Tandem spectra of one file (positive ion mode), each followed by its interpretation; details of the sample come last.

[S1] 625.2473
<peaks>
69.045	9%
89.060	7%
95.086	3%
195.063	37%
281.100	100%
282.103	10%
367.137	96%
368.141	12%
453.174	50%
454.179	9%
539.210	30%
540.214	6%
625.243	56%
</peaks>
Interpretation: Low-mass fragments fit 89.060 C4H9O2+, 69.045 C3H5N2+. Ranked ion formulas (unconfirmed): C26H37N6O12+ 0.09. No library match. RT 4.2 min.

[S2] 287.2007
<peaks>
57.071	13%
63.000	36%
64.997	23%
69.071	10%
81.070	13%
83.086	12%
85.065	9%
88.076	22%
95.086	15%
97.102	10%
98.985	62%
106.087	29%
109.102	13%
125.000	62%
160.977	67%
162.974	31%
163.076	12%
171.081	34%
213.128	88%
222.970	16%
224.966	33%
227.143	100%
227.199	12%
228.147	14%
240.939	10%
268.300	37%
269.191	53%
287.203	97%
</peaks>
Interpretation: Precursor loses H2O to 269.191. Peaks explained: 269.191 C19H25O+, 227.143 C16H19O+, 213.128 C15H17O+, 171.081 C12H11O+. Likely formula C19H26O2 ([M+H]+, ion C19H27O2+). RT 4.2 min.

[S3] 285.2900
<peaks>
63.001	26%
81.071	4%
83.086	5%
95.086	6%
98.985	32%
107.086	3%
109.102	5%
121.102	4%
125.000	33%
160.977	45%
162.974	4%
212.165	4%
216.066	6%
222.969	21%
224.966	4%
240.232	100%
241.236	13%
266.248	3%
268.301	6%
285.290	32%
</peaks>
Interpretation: Precursor loses C2H7N to 240.232. Fragment formulas: 240.232 C15H30NO+, 109.102 C8H13+, 95.086 C7H11+, 83.086 C6H11+. Tentative composition C17H37N2O+. RT 3.8 min.

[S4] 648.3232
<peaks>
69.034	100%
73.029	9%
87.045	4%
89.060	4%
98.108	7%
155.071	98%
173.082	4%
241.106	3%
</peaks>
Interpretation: Low-mass fragments fit 73.029 C3H5O2+, 69.034 C4H5O+. No formula scored well. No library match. RT 4.2 min.

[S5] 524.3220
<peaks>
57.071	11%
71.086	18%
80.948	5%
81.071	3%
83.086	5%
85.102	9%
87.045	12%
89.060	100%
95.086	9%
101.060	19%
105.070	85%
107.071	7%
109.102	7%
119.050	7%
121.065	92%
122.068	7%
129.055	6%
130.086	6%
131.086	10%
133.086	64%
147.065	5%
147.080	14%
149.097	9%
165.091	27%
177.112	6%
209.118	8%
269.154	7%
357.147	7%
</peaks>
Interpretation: Assigned ions: 165.091 C10H13O2+, 121.065 C8H9O+, 105.070 C8H9+. Tentative composition C28H46NO8+. (p = 0.57). RT 4.1 min.

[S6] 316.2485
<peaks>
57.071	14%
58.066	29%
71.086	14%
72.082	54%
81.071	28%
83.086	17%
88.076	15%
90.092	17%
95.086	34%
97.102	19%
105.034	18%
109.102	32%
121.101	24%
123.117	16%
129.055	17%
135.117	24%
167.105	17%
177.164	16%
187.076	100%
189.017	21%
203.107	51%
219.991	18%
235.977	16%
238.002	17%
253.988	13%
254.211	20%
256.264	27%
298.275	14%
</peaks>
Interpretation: Composition C17H34NO4+; not identified further. (p = 0.99). RT 3.7 min.

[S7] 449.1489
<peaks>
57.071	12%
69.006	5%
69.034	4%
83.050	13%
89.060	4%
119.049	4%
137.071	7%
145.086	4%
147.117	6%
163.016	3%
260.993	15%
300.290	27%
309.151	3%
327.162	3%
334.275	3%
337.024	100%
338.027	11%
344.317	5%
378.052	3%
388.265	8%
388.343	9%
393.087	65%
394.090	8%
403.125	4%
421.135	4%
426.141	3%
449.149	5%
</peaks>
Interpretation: Precursor loses C4H8 to 393.087. Peaks explained: 393.087 C15H23O8P2+, 337.024 C11H15O8P2+, 260.993 C5H11O8P2+. Tentative composition C19H31O8P2+. (p = 0.72). RT 3.8 min.
Chance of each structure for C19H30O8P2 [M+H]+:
0.51 CC(C)(C)c1ccc(OP2(=O)OCC3(COP(=O)(O)OC3)CO2)c(C(C)(C)C)c1
0.49 none of these

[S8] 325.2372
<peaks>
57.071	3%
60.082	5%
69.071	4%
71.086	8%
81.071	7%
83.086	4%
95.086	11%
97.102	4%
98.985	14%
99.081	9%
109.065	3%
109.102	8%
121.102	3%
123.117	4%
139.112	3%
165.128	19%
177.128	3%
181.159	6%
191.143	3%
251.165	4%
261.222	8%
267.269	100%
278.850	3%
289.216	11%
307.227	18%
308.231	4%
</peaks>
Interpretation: Precursor loses H2O to 307.227, 2 H2O to 289.216. Assigned ions: 307.227 C19H31O3+, 289.216 C19H29O2+, 165.128 C11H17O+, 95.086 C7H11+. Composition C19H33O4+; not identified further. Much of the strong signal is not assigned to this ion. RT 4.3 min.

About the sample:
Mass spectrometer: Q Exactive Plus
Run type: pooled QC
Study: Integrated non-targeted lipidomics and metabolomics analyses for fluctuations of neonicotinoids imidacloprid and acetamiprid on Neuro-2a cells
